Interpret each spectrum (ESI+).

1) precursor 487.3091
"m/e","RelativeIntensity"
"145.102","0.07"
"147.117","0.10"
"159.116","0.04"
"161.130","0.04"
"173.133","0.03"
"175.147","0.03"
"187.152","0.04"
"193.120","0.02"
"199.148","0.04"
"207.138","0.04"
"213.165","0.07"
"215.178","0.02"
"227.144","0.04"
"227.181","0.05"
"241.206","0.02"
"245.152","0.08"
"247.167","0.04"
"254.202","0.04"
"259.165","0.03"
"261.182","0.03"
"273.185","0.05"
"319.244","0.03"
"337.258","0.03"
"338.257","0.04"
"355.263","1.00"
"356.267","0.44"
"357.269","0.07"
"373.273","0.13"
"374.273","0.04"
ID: Small ions: 147.117 C11H15+, 145.102 C11H13+. Formula: undetermined. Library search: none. RT 1.0 min.

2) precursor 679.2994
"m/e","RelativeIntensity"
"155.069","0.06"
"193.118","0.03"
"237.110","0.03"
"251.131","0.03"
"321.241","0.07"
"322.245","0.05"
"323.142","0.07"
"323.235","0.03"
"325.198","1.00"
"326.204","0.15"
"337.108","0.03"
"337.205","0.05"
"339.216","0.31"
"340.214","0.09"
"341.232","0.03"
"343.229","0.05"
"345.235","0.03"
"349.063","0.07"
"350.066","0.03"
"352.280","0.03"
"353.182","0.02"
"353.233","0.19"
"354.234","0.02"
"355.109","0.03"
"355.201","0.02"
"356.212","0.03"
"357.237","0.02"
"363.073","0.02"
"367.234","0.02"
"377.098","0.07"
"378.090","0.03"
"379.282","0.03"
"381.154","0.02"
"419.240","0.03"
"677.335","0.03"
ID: Candidate ion formulas, none certain: C38H44N2NaO8+ (score 0.10, explains 94%). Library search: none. RT 2.4 min.

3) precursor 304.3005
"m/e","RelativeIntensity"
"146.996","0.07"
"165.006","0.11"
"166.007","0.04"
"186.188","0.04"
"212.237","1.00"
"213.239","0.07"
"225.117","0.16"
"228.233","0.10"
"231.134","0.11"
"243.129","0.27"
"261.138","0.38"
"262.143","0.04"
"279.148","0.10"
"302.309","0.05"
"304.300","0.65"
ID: Composition C21H38N+; not identified further. RT 2.6 min.

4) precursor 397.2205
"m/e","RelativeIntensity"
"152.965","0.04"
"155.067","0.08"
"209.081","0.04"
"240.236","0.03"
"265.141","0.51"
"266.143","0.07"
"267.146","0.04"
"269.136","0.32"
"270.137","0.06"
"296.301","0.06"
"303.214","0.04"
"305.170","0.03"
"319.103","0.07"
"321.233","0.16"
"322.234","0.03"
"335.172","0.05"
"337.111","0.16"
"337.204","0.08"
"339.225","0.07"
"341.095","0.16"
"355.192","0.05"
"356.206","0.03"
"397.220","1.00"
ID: Composition C19H34NaO7+; not identified further. A better scan would help confirm this. RT 2.4 min.

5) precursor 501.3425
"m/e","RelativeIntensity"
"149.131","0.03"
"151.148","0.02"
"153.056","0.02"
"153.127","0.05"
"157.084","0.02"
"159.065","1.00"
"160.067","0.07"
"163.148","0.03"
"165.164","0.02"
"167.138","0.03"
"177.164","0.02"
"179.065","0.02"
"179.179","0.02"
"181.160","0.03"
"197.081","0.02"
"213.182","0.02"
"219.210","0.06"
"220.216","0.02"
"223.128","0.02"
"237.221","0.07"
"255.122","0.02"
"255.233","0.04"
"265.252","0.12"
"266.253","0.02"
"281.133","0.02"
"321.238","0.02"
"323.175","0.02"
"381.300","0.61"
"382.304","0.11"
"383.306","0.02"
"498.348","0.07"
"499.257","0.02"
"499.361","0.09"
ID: Peaks explained: 381.300 C23H41O4+, 265.252 C18H33O+, 159.065 C7H11O4+. [M+H]+ of C27H48O8; a weak lead is 2,3-diacetyloxypropyl 9-acetyloxyoctadecanoate, CCCCCCCCCC(CCCCCCCC(=O)OCC(COC(C)=O)OC(C)=O)OC(C)=O or something close to it. Confidence 0.51. RT 5.1 min.
Chance of each structure for C27H48O8 [M+H]+: 2,3-diacetyloxypropyl 12-acetyloxyoctadecanoate, CCCCCCC(CCCCCCCCCCC(=O)OCC(COC(C)=O)OC(C)=O)OC(C)=O: 0.25; CCCCCCCC(CCCCCCCCCC(=O)OCC(COC(C)=O)OC(C)=O)OC(C)=O: 0.06; 2,3-diacetyloxypropyl 3-acetyloxyoctadecanoate, CCCCCCCCCCCCCCCC(CC(=O)OCC(COC(C)=O)OC(C)=O)OC(C)=O: 0.05; 2,3-diacetyloxypropyl 9-acetyloxyoctadecanoate, CCCCCCCCCC(CCCCCCCC(=O)OCC(COC(C)=O)OC(C)=O)OC(C)=O: 0.04; none of these: 0.60

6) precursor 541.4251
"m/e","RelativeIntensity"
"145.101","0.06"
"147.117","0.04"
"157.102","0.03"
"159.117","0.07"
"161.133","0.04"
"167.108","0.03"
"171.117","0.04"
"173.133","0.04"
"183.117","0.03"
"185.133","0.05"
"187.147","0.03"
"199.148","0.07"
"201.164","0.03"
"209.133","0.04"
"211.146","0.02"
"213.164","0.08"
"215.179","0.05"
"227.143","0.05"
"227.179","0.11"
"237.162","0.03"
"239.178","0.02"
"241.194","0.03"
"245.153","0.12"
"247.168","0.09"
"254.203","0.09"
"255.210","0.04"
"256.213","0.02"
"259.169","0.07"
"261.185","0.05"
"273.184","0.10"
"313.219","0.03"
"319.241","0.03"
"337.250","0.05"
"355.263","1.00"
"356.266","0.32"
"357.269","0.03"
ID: Fragment formulas: 355.263 C24H35O2+, 245.153 C16H21O2+, 227.179 C17H23+. Tentative composition C35H57O4+. Confidence 0.52. RT 5.0 min.

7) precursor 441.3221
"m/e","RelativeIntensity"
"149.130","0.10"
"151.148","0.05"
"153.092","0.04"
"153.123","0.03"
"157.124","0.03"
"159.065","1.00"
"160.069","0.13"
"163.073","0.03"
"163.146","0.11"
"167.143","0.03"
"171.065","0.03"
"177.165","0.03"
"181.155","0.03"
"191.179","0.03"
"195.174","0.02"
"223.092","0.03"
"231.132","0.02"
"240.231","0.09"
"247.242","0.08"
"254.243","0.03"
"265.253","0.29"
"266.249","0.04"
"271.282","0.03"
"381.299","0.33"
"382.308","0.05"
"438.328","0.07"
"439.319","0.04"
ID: Tentative composition C25H45O6+. RT 5.1 min.

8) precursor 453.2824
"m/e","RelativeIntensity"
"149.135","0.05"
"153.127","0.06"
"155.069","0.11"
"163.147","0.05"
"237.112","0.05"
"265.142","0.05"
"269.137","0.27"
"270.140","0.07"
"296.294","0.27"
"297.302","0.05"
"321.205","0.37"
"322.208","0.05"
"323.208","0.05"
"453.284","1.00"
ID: Formula: undetermined. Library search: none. RT 3.9 min.

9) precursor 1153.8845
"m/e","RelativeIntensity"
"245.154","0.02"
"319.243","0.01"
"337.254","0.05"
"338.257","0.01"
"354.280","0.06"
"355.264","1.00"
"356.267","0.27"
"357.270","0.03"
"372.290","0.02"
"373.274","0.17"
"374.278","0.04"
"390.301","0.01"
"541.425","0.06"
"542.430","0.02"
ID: Fragments: 373.274 C24H37O3+, 355.264 C24H35O2+, 337.254 C24H33O+. Tentative composition C70H121O12+. Confidence 0.60. RT 4.5 min.
Chance of each structure for C35H60O6 [2M+H]+: CCCCCCCCCCC(=O)OC1CCC2(C)C(C1)CC(O)C1C2CC(O)C2(C)C(C(C)CCC(=O)O)CCC12: 0.30; none of these: 0.70

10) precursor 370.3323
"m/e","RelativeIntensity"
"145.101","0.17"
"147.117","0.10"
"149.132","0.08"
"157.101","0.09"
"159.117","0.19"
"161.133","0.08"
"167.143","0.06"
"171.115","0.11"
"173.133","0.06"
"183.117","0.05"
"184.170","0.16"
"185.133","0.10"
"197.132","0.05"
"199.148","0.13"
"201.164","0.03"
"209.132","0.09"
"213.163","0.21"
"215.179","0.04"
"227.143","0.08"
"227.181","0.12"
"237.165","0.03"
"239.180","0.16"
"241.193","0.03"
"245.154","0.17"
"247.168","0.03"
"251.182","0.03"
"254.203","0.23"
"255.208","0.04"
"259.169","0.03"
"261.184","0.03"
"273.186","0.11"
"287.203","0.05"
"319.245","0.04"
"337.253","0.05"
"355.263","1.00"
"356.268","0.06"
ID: Composition C22H44NO3+; not identified further. A better scan would help confirm this. Some main peaks are unassigned, so the spectrum may be mixed. RT 4.7 min.

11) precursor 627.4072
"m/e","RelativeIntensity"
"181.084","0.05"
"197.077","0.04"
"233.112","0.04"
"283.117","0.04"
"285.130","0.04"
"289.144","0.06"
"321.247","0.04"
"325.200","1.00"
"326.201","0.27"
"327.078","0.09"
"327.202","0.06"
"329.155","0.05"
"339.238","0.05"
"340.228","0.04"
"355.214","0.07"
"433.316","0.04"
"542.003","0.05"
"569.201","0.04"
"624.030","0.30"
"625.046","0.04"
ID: Tentative composition C32H60NaO10+. Confidence 0.87. RT 2.0 min.

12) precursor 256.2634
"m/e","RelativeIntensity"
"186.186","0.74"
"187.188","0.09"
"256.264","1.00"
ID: Composition C16H34NO+; not identified further. Confidence 0.99. RT 3.1 min.

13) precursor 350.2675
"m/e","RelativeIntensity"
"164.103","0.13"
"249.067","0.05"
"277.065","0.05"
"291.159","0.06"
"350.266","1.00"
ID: Composition C19H37NNaO3+; not identified further. Another ion of the same compound would help confirm this. RT 3.9 min.

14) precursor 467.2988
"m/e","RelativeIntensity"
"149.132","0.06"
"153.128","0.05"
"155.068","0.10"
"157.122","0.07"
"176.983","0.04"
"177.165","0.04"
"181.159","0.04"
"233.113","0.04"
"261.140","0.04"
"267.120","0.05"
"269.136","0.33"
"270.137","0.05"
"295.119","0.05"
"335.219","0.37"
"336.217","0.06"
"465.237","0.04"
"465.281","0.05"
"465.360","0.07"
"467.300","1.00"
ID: Fragments: 335.219 C18H32NaO4+, 269.136 C12H22NaO5+, 157.122 C9H17O2+, 155.068 C6H12NaO3+, 153.128 C10H17O+, 149.132 C11H17+. Likely formula C24H44O7 ([M+Na]+, ion C24H44NaO7+). Confidence 0.77. RT 4.3 min.

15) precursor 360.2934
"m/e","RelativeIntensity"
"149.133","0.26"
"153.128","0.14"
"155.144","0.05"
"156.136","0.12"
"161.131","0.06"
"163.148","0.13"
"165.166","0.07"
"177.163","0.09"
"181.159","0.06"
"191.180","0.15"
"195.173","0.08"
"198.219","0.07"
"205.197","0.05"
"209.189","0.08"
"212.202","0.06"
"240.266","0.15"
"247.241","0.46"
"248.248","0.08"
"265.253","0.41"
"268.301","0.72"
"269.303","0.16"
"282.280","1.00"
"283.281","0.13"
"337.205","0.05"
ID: Small ions: 153.128 C10H17O+, 149.133 C11H17+. Candidate ion formulas, none certain: C20H42NO2S+ (score 0.24, explains 63%). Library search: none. RT 4.3 min.

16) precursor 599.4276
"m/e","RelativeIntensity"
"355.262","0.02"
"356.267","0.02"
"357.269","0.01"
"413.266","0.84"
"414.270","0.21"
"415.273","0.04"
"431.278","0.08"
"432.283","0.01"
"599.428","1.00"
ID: [M+Na]+ of C35H60O6; probably CCCCCCCCCCC(=O)OC1CCC2(C)C(C1)CC(O)C1C2CC(O)C2(C)C(C(C)CCC(=O)O)CCC12 or a near isomer. Likely class: Steroids and steroid derivatives. Another ion of the same compound would help confirm this. Confidence 0.72. RT 4.9 min.

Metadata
Acquired on: maXis
Run details: method: LC-MS/MS, maXis Q-ToF, positive mode; material: synthetic acyl ester mixture with fatty acid C11:0; run type: standard
Study: Synthetic mixtures of acyl esters
MassIVE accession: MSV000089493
